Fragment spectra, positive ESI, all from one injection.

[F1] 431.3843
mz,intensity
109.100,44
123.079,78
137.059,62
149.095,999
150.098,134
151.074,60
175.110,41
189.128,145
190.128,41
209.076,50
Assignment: Best ion formula, uncertain: C29H51O2+. This spectrum alone may not be enough to confirm it. tR 473 s.
Assigned peaks: 189.128: C13H17O+ | 175.110: C12H15O+ | 151.074: C9H11O2+ | 149.095: C10H13O+ | 109.100: C8H13+

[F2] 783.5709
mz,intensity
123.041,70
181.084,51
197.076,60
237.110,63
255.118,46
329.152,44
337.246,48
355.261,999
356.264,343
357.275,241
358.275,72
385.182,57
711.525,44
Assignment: [M+H]+ of C48H78O8; a weak lead is CC(CCC(=O)O)C1CCC2C3C(O)CC4CC(OC(=O)CCC(C)C5CCC6C7C(O)CC8CC(O)CCC8(C)C7CC(O)C56C)CCC4(C)C3CCC12C or something close to it. tR 481 s.
Possible structures for C48H78O8 [M+H]+ (probability): CC(CCC(=O)O)C1CCC2C3C(O)CC4CC(OC(=O)CCC(C)C5CCC6C7C(O)CC8CC(O)CCC8(C)C7CC(O)C56C)CCC4(C)C3CCC12C 24% | CC(CCC(=O)OC1CCC2(C)C(C1)CC(O)C1C2CC(O)C2(C)C(C(C)CCC(=O)O)CCC12)C1CCC2C3CCC4CC(O)CCC4(C)C3CC(O)C12C 12% | CC(CCC(=O)OC1CCC2(C)C(C1)CC(O)C1C2CC(O)C2(C)C(C(C)CCC(=O)O)CCC12)C1CCC2C3C(O)CC4CC(O)CCC4(C)C3CCC12C 7% | none of these 57%
Assigned peaks: 357.275: C24H37O2+ | 355.261: C24H35O2+ | 329.152: C23H21O2+ | 255.118: C20H15+ | 237.110: C13H17O4+ | 181.084: C10H13O3+

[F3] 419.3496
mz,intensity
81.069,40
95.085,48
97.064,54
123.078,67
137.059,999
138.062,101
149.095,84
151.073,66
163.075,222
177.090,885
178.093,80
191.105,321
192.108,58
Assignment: [M+H]+ of C27H46O3; a weak lead is Cc1cc(O)cc2c1OC(C)(CCCC(C)CCCC(C)CCCC(C)CO)CC2 or something close to it. Likely class: Prenol lipids. tR 497 s.
Possible structures for C27H46O3 [M+H]+ (probability): Cc1cc(O)cc2c1OC(C)(CCCC(C)CCCC(C)CCCC(C)CO)CC2 30% | none of these 70%
Assigned peaks: 191.105: C12H15O2+ | 177.090: C11H13O2+ | 163.075: C10H11O2+ | 151.073: C9H11O2+ | 149.095: C10H13O+ | 97.064: C6H9O+ | 95.085: C7H11+ | 81.069: C6H9+

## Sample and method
Sample origin: Homo sapiens
Instrument: maXis
Extract: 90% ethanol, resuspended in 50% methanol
Material: feces (swab extract)
Method: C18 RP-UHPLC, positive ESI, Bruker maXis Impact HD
Data set: feeding study
MassIVE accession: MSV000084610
